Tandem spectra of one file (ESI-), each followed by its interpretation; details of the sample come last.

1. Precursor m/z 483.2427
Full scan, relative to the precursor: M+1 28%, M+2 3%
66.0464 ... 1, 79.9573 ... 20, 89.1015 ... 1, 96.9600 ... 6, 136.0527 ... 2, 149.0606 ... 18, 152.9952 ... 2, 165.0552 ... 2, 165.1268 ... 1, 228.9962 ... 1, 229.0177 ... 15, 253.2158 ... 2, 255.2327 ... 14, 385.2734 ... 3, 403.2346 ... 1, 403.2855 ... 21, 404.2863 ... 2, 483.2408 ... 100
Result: C25H39O7S-; most likely C25H40O7S as [M-H]-. No structure assigned. tR 835 s. Collision energy 30.
Chance of each structure for C25H40O7S [M-H]-: Cc1c(OS(=O)(=O)O)cc2c(c1C)OC(C)(CCCC(C)CCCC(C)CCC(=O)O)CC2 (in silico) 0.13; none of these 0.87
Assigned peaks: 96.9600 HO4S-; 136.0527 C8H8O2-•; 149.0606 C9H9O2-; 165.0552 C9H9O3-; 229.0177 C9H9O5S-; 255.2327 C16H31O2-; 385.2734 C25H37O3- loss of H2O4S; 403.2855 C25H39O4- loss of SO3; 483.2408 C25H39O7S- (precursor)

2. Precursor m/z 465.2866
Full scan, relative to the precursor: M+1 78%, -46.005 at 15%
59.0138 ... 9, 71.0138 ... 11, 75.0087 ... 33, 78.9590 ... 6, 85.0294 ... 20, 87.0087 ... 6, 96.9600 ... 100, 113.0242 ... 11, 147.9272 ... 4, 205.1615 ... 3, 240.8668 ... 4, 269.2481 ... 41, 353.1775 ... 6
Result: Unknown. tR 819 s. Collision energy 30.

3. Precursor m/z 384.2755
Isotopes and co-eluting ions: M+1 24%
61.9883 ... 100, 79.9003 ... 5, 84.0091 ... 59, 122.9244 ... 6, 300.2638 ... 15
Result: Best ion formula, uncertain: C21H38NO5-. This scan alone may not settle the call. tR 836 s. Collision energy 30.
Assigned peaks: 84.0091 C3H2NO2-

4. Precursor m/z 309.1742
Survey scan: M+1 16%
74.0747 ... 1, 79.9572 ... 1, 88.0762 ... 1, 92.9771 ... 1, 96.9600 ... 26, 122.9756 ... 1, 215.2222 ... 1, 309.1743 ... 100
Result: Likely C12-ae1s (tentative), CCCCCCCCCCCCOCCOS(=O)(=O)O or a close isomer (C14H30O5S, [M-H]-). Likely class: Organic sulfuric acids and derivatives. tR 840 s. Collision energy 30.
Chance of each structure for C14H30O5S [M-H]-: C12-ae1s (tentative), CCCCCCCCCCCCOCCOS(=O)(=O)O 0.81; none of these 0.19
Assigned peaks: 96.9600 HO4S-; 122.9756 C2H3O4S-; 309.1743 C14H29O5S- (precursor)

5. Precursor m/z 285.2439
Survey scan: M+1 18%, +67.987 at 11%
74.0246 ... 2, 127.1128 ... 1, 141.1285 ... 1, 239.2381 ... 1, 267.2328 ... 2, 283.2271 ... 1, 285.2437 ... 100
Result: Ion formula C17H33O3-; adduct and structure open. Likely class: Fatty Acyls. tR 817 s. Collision energy 30.
Assigned peaks: 127.1128 C8H15O-; 141.1285 C9H17O-; 239.2381 C16H31O- loss of CH2O2; 267.2328 C17H31O2- loss of H2O; 285.2437 C17H33O3- (precursor)

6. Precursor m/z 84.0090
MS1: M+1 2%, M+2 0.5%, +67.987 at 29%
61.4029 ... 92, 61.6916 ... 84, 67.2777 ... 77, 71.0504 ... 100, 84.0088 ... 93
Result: Best ion formula, uncertain: C3H2NO2-. Possibly formed in the source. Much of the strong signal is not assigned to this ion. tR 831 s. Collision energy 30.

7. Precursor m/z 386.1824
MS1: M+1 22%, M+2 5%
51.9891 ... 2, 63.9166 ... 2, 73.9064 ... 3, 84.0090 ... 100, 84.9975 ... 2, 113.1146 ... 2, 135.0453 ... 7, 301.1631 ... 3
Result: Best ion formula, uncertain: C18H28NO8-. This scan alone may not settle the call. tR 831 s. Collision energy 30.
Assigned peaks: 84.0090 C3H2NO2-; 135.0453 C8H7O2-

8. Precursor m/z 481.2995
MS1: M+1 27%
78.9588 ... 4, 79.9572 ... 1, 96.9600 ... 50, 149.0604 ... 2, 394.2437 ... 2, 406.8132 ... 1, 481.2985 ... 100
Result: Tentatively larsucosterol, CC(CCCC(C)(C)O)C1CCC2C3CC=C4CC(OS(=O)(=O)O)CCC4(C)C3CCC12C or a related isomer (C27H46O5S, [M-H]-). Likely class: Steroids and steroid derivatives. tR 814 s. Collision energy 30.
Chance of each structure for C27H46O5S [M-H]-: larsucosterol, CC(CCCC(C)(C)O)C1CCC2C3CC=C4CC(OS(=O)(=O)O)CCC4(C)C3CCC12C 0.45; CC(C)CCCC(C)C1CCC2C3CC4OC45CC(OS(=O)(=O)O)CCC5(C)C3CCC12C 0.07; hydroxycholesterol 3-sulfate, CC(C)C(O)CCC(C)C1CCC2C3CC=C4CC(OS(=O)(=O)O)CCC4(C)C3CCC12C 0.05; hydroxycholesterol 24-sulfate, CC(C)C(CCC(C)C1CCC2C3CC=C4CC(O)CCC4(C)C3CCC12C)OS(=O)(=O)O 0.04; CC(C)CCCC(C)C1CCC2C3C(O)C=C4CC(OS(=O)(=O)O)CCC4(C)C3CCC12C 0.04; none of these 0.35
Assigned peaks: 96.9600 HO4S-; 149.0604 C9H9O2-; 481.2985 C27H45O5S- (precursor)

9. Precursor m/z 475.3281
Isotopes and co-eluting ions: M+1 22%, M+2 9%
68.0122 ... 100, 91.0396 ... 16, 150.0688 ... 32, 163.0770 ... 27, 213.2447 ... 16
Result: Best ion formula, uncertain: C25H47O8-. tR 823 s. Collision energy 30.

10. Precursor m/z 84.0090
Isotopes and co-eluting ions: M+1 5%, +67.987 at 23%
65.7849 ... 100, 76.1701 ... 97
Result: Best ion formula, uncertain: C3H2NO2-. Possibly formed in the source. Much of the strong signal is not assigned to this ion. tR 816 s. Collision energy 30.

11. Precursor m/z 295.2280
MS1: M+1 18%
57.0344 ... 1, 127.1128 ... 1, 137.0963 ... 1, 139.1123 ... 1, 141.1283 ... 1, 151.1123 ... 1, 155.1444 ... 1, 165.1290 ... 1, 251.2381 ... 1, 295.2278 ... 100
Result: A weak lead: FA 18:2;O, C18H32O3, [M-H]-. tR 827 s. Collision energy 30.
Assigned peaks: 57.0344 C3H5O-; 127.1128 C8H15O-; 137.0963 C9H13O-; 139.1123 C9H15O-; 141.1283 C9H17O-; 151.1123 C10H15O-; 155.1444 C10H19O-; 165.1290 C11H17O-; 251.2381 C17H31O- loss of CO2; 295.2278 C18H31O3- (precursor)

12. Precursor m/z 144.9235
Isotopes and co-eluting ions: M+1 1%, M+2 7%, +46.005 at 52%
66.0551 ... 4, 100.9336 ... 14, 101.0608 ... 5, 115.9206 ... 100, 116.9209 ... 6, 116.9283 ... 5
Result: Likely inorganic or metal-containing ion. tR 835 s. Collision energy 30.

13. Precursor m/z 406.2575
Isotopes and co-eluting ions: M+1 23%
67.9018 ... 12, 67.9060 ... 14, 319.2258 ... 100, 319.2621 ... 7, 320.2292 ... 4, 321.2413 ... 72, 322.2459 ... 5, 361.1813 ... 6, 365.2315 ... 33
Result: Best ion formula, uncertain: C21H37NNaO5-. Another ion of the same compound would help confirm this. tR 837 s. Collision energy 30.
Assigned peaks: 319.2258 C18H32NaO3- loss of C3H5NO2; 319.2621 C19H36NaO2- loss of C2HNO3; 321.2413 C18H34NaO3- loss of C3H3NO2; 365.2315 C19H34NaO5- loss of C2H3N

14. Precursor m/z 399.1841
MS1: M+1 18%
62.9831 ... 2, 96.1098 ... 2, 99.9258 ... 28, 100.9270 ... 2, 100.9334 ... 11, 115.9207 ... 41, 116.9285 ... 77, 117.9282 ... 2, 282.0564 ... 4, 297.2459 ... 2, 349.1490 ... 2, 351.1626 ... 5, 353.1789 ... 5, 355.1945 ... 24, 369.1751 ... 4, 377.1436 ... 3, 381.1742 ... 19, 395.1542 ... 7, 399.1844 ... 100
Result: Neutral losses: H2O to 381.1742, CO2 to 355.1945. tR 837 s. Collision energy 30.

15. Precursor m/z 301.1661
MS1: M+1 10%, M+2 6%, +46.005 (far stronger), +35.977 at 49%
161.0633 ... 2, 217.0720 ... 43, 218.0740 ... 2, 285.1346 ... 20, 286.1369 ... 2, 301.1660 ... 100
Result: Ranked ion formulas (unconfirmed): C15H25O6- (69% of fragment height). The first would be C15H26O6 as [M-H]-. If C15H25O6-: main product ions: 285.1346 C14H21O6-, 217.0720 C9H13O6-. tR 832 s. Collision energy 30.

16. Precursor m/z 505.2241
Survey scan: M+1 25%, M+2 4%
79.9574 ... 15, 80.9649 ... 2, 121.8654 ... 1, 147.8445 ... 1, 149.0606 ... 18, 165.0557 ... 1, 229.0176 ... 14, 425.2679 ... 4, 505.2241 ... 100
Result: C25H38NaO7S-; most likely C25H40O7S as [M+Na-2H]-. No structure assigned. Another ion of the same compound would help confirm this. tR 838 s. Collision energy 30.
Assigned peaks: 80.9649 HO3S-; 149.0606 C9H9O2-; 165.0557 C9H9O3-; 229.0176 C9H9O5S-; 425.2679 C25H38NaO4- loss of SO3; 505.2241 C25H38NaO7S- (precursor)

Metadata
MS platform: Thermo Scientific Q Exactive Plus
Repository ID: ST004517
